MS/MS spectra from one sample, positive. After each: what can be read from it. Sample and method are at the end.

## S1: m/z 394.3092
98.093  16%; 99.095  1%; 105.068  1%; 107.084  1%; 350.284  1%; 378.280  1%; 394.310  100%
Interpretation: Ion formula C27H40NO+; adduct and structure open. It comes off at 15.8 min.

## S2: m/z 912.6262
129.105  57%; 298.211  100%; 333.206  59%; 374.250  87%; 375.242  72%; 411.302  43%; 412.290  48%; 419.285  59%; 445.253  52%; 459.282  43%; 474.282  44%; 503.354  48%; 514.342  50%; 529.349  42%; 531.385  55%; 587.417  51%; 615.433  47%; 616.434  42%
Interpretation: Ion formula probably C52H86N3O10+. This ion alone may not settle the call. Confidence 0.52. It comes off at 15.8 min.
Fragment ions: 298.211 C15H28N3O3+ | 333.206 C20H29O4+ | 375.242 C25H31N2O+

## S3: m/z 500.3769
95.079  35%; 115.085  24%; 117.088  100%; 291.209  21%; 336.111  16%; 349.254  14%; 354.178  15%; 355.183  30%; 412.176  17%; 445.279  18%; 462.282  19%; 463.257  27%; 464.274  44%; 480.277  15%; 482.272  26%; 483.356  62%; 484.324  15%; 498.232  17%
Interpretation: Small ions: 115.085 C5H11N2O+. Formula: undetermined. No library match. It comes off at 15.8 min.

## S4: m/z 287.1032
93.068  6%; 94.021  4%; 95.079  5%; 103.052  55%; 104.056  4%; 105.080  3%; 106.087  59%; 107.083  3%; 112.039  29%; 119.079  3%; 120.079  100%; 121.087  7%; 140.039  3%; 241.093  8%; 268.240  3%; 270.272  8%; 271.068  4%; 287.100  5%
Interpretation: Ion formula probably C15H15N2O4+. Likely class: Carboxylic acids and derivatives. Confidence 0.67. It comes off at 15.8 min.
Fragment ions: 103.052 C8H7+ | 112.039 C5H6NO2+ | 120.079 C8H10N+ | 287.100 C15H15N2O4+ precursor
Candidates, with the chance of each: 31% O=C(NC(Cc1ccccc1)C(=O)O)c1ncccc1O as [M+H]+ | 6% O=C(CCc1cc(O)no1)NC(Cc1ccccc1)C(=O)O as [M+H-H2O]+ | 63% something else

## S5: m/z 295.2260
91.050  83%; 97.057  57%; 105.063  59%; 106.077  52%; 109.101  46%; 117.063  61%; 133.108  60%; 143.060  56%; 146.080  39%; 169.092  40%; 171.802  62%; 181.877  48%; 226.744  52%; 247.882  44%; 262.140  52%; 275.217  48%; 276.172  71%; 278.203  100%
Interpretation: Ion formula probably C18H31O3+. This ion alone may not settle the call. Much of the strong signal is not assigned to this ion. It comes off at 16.0 min.

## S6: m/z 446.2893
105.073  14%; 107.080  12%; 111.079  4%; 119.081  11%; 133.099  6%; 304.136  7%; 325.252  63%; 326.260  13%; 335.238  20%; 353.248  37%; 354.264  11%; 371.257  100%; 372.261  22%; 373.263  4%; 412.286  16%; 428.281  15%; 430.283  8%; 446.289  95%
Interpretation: Likely formula C26H39NO5 ([M+H]+, ion C26H40NO5+). Likely class: Steroids and steroid derivatives. Confidence 0.82. It comes off at 16.1 min.
Fragment ions: 111.079 C7H11O+ | 325.252 C23H33O+ | 335.238 C24H31O+ | 353.248 C24H33O2+ (C2H7NO3 lost) | 354.264 C20H36NO4+ (C6H4O lost) | 371.257 C24H35O3+ (C2H5NO2 lost) | 428.281 C26H38NO4+ (H2O lost) | 446.289 C26H40NO5+ precursor

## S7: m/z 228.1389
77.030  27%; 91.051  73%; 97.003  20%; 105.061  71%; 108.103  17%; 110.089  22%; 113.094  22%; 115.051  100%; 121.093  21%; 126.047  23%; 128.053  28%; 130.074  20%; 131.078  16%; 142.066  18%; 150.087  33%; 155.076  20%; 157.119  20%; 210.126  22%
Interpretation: Neutral losses: H2O to 210.126. Formula: undetermined. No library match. It comes off at 16.2 min.

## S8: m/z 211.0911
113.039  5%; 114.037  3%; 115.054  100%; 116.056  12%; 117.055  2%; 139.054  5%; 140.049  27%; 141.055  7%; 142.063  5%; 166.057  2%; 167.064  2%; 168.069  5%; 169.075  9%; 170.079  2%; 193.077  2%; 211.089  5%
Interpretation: Ranked ion formulas (unconfirmed): C10H15N2OS+ (score 0.09, explains 54%). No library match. It comes off at 16.3 min.

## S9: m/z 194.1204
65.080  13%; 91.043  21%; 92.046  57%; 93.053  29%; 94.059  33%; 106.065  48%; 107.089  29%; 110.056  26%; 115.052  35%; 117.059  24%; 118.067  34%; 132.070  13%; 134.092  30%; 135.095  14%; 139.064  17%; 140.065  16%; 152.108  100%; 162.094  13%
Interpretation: Neutral losses: CH4O to 162.094, C2H2O to 152.108. Formula: undetermined. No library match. It comes off at 16.3 min.

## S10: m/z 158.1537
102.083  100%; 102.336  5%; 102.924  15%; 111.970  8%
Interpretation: Ion formula probably C9H20NO+. Much of the strong signal is not assigned to this ion. It comes off at 16.3 min.

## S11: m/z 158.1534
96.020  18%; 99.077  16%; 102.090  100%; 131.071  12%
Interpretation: Likely formula C9H19NO ([M+H]+, ion C9H20NO+). Confidence 0.90. It comes off at 16.4 min.
Fragment ions: 102.090 C5H12NO+ (C4H8 lost)

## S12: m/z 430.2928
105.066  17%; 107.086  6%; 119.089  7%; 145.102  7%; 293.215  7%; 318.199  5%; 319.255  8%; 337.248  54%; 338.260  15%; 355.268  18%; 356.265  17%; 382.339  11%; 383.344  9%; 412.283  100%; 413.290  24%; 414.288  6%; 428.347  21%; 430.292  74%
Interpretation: Ion formula probably C26H40NO4+. The call may need more than this one scan. Confidence 0.57. It comes off at 16.4 min.
Fragment ions: 107.086 C8H11+ | 337.248 C24H33O+ (C2H7NO3 lost) | 412.283 C26H38NO3+ (H2O lost) | 430.292 C26H40NO4+ precursor

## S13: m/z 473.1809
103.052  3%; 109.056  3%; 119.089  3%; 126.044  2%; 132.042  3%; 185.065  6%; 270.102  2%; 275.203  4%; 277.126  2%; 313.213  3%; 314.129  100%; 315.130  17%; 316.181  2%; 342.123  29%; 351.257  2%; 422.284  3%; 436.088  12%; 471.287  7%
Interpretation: Likely formula C26H24N4O5 ([M+H]+, ion C26H25N4O5+). Likely class: Carboxylic acids and derivatives. Confidence 0.90. It comes off at 16.4 min.
Fragment ions: 185.065 C6H9N4O3+ | 314.129 C20H16N3O+ | 342.123 C21H16N3O2+

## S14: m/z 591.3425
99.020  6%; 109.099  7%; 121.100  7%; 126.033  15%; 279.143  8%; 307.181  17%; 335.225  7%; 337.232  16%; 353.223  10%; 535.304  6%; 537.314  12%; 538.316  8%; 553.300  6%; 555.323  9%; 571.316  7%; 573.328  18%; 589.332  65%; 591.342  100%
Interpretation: Neutral losses: H2O to 573.328, 2 H2O to 555.323. Formula: undetermined. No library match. It comes off at 16.4 min.

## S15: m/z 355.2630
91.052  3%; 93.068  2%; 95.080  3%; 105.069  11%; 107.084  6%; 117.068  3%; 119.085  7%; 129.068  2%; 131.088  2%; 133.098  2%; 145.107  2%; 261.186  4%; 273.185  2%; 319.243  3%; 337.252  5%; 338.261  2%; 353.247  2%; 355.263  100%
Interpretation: Ion formula probably C22H36NaO2+. May be an in-source fragment. Confidence 0.69. It comes off at 16.5 min.
Fragment ions: 105.069 C8H9+ | 119.085 C9H11+ | 261.186 C17H25O2+ (C5H11Na lost) | 337.252 C22H34NaO+ (H2O lost) | 355.263 C22H36NaO2+ precursor

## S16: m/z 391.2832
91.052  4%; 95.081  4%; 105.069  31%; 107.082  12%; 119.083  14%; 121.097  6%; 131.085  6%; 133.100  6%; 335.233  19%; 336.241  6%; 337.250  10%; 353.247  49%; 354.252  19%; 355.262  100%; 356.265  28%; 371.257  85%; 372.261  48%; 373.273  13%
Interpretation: Ion formula probably C22H40NaO4+. Confidence 0.72. It comes off at 16.6 min.
Fragment ions: 105.069 C8H9+ | 131.085 C10H11+ | 373.273 C22H38NaO3+ (H2O lost)

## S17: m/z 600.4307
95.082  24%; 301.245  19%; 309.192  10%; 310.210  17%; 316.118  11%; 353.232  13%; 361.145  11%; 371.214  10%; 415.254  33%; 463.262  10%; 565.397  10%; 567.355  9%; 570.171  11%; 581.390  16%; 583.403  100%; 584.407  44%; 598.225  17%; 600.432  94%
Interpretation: Neutral losses: NH3 to 583.403. Ranked ion formulas (unconfirmed): C33H59N3NaO5+ (score 0.14, explains 67%). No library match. It comes off at 16.8 min.

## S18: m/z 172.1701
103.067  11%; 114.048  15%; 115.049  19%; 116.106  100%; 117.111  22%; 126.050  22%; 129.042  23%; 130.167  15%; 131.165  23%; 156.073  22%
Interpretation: Likely formula C10H21NO ([M+H]+, ion C10H22NO+). Much of the strong signal is not assigned to this ion. It comes off at 16.8 min.

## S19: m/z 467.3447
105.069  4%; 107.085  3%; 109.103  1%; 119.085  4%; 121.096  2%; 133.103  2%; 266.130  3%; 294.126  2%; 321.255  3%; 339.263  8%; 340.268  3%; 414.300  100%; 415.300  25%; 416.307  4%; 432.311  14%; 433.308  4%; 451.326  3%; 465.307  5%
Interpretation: Likely formula C26H43NO5 ([M+NH4]+, ion C26H47N2O5+). Likely class: Steroids and steroid derivatives. Confidence 0.98. It comes off at 16.9 min.
Fragment ions: 414.300 C26H40NO3+ (2 H2O + NH3 lost) | 432.311 C26H42NO4+ (H2O + NH3 lost)
Candidates for C26H43NO5 [M+NH4]+, with the chance of each: 24% Glycohyodeoxycholic acid, CC(CCC(=O)NCC(=O)O)C1CCC2C3CC(O)C4CC(O)CCC4(C)C3CCC12C | 23% glycodeoxycholic acid, CC(CCC(=O)NCC(=O)O)C1CCC2C3CCC4CC(O)CCC4(C)C3CC(O)C12C | 53% something else

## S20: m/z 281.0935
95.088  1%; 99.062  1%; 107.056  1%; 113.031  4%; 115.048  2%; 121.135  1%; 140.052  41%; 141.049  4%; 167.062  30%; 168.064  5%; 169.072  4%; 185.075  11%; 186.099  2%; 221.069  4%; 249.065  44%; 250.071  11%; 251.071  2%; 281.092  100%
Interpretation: Neutral losses: CH4O to 249.065. Formula: undetermined. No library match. It comes off at 16.9 min.

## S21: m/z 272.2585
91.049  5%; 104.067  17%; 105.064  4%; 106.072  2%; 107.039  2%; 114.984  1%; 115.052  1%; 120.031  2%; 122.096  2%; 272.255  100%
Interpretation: Ion formula probably C16H34NO2+. It comes off at 17.0 min.

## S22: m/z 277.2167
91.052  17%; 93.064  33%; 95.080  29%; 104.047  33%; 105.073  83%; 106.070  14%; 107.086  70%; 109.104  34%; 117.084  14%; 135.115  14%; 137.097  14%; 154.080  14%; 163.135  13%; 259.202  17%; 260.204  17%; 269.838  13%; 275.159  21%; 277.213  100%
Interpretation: Ion formula probably C18H29O2+. Much of the strong signal is not assigned to this ion. It comes off at 17.0 min.

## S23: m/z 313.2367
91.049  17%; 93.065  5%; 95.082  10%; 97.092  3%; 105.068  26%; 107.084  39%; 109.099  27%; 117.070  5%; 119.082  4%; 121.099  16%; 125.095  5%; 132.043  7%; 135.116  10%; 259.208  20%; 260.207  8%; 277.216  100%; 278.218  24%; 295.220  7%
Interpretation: Likely formula C18H32O4 ([M+H]+, ion C18H33O4+). Confidence 0.80. It comes off at 17.0 min.
Fragment ions: 105.068 C8H9+ | 107.084 C8H11+ | 109.099 C8H13+ | 117.070 C9H9+ | 121.099 C9H13+ | 125.095 C8H13O+ | 135.116 C10H15+ | 277.216 C18H29O2+ (2 H2O lost)

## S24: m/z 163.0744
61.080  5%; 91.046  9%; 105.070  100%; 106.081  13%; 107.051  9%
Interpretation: Likely formula C10H10O2 ([M+H]+, ion C10H11O2+). Confidence 0.76. It comes off at 17.1 min.
Fragment ions: 105.070 C8H9+ (C2H2O2 lost)
Candidates for C10H10O2 [M+H]+, with the chance of each: 30% Isosafrole, CC=Cc1ccc2c(c1)OCO2 | 70% something else

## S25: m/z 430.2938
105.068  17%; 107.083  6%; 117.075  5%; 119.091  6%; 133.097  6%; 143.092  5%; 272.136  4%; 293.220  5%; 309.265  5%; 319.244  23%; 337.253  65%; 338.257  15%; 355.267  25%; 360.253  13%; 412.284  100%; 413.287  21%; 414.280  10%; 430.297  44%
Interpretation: [M+H-2H2O]+ of C26H43NO6; a weak lead is glycocholic acid, CC(CCC(=O)NCC(=O)O)C1CCC2C3C(O)CC4CC(O)CCC4(C)C3CC(O)C12C or something close to it. Confidence 0.64. It comes off at 17.2 min.
Fragment ions: 105.068 C8H9+ | 337.253 C24H33O+ (C2H7NO3 lost) | 360.253 C22H34NO3+ (C4H6O lost) | 412.284 C26H38NO3+ (H2O lost) | 430.297 C26H40NO4+ precursor
Candidates, with the chance of each: 23% glycocholic acid, CC(CCC(=O)NCC(=O)O)C1CCC2C3C(O)CC4CC(O)CCC4(C)C3CC(O)C12C as [M+H-2H2O]+ | 7% CC(CCC(=O)NCC(=O)O)C1CCC2C3C(O)C=C4CC(O)CCC4(C)C3CCC12C as [M+H-H2O]+ | 6% glycohyocholic acid, CC(CCC(=O)NCC(=O)O)C1CCC2C3C(O)C(O)C4CC(O)CCC4(C)C3CCC12C as [M+H-2H2O]+ | 3% CC(CCC(=O)NCC(=O)O)C1CCC2C3CCC4CC(=O)CCC4(C)C3CC(O)C12C as [M+H-H2O]+ (in silico) | 61% something else

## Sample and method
Sample origin: Bacteria (unidentified marine isolate)
Acquired on: micrOTOF-Q II
This injection: insecticidal activity class: C; material: bacterial culture extract; extract: ethyl acetate; medium: A1 liquid medium; method: C18 reverse phase, ESI positive, micrOTOF-Q II
Data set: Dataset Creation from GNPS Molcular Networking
